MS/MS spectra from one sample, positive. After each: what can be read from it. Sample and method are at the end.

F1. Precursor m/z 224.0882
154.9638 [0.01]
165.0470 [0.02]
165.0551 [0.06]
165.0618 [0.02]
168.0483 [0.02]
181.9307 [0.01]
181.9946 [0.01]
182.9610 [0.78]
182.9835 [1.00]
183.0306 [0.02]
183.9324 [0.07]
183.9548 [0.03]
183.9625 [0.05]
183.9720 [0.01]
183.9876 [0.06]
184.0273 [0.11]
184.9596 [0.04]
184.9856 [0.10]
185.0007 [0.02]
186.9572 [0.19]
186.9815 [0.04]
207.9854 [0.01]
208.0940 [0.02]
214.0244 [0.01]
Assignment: Likely inorganic or metal-containing ion. Retention 5.0 min.

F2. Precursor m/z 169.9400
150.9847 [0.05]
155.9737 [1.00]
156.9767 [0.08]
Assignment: Likely inorganic or metal-containing ion. This scan alone may not settle the call. Retention 5.0 min.

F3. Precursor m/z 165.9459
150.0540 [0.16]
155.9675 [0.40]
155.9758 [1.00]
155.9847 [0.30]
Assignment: Likely inorganic or metal-containing ion. Retention 5.0 min.

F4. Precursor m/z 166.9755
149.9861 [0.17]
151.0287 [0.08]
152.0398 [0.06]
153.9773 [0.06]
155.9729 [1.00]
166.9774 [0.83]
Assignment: Likely inorganic or metal-containing ion. Retention 5.1 min.

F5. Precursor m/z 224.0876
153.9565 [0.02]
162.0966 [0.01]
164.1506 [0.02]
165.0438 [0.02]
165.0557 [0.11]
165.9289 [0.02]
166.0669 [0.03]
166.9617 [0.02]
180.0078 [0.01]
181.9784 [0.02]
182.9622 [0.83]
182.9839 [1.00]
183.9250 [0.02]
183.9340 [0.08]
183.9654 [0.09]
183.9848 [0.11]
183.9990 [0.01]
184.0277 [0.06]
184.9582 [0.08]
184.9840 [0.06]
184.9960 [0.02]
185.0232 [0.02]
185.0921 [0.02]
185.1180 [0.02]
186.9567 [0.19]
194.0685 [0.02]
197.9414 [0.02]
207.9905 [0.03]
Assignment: Likely inorganic or metal-containing ion. Retention 5.1 min.

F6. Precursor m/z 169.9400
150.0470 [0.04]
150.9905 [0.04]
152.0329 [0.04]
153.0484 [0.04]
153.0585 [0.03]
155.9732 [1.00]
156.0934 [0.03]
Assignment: Likely inorganic or metal-containing ion. This scan alone may not settle the call. Retention 5.1 min.

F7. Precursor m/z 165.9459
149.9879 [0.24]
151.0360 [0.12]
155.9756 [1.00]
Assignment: Likely inorganic or metal-containing ion. This scan alone may not settle the call. Retention 5.1 min.

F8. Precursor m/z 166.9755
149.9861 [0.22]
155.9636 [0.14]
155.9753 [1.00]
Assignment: Likely inorganic or metal-containing ion. This scan alone may not settle the call. Retention 5.1 min.

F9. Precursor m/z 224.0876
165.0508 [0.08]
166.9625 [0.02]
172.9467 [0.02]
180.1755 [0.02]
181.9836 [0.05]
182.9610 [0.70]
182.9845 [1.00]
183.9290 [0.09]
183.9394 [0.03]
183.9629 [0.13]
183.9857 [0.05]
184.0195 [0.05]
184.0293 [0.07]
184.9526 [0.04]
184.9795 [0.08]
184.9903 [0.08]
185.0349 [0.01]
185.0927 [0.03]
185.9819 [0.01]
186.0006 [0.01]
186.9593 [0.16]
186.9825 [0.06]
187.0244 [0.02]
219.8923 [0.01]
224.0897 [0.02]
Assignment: Likely inorganic or metal-containing ion. Retention 5.1 min.

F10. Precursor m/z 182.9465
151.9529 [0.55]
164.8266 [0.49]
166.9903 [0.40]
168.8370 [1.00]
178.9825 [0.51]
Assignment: Likely inorganic or metal-containing ion. Retention 5.1 min.

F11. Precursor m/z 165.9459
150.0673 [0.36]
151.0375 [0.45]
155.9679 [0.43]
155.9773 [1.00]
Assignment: Likely inorganic or metal-containing ion. This scan alone may not settle the call. Retention 5.1 min.

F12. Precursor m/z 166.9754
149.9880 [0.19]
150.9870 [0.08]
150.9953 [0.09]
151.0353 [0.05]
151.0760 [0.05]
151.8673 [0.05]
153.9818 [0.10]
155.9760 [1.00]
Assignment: Likely inorganic or metal-containing ion. Retention 5.1 min.

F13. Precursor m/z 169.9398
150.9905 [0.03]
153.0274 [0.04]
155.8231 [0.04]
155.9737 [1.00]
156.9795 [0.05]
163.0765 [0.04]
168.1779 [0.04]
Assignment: Likely inorganic or metal-containing ion. Retention 5.1 min.

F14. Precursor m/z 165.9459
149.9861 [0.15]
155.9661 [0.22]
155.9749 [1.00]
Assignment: Likely inorganic or metal-containing ion. Retention 5.2 min.

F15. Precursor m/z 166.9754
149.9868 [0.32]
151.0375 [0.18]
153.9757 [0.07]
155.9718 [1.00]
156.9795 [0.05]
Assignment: Likely inorganic or metal-containing ion. Retention 5.2 min.

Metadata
Sample origin: Zostera marina
Preparation in this study: Extracts dissolved in MeOH:water 1:1 at 1 mg/mL, 1 uL injected on Acquity UPLC HSS T3 C18 column, water/acetonitrile formic acid gradient, Xevo G2-XS QTOF, DDA MS/MS.
Extract: surface-free whole leaf, methanol ASE
Method: UPLC-QTOF DDA MS/MS, 1 uL injection
Material: leaf
Title: Zostera 171106 CDWpeak 150-1200mz
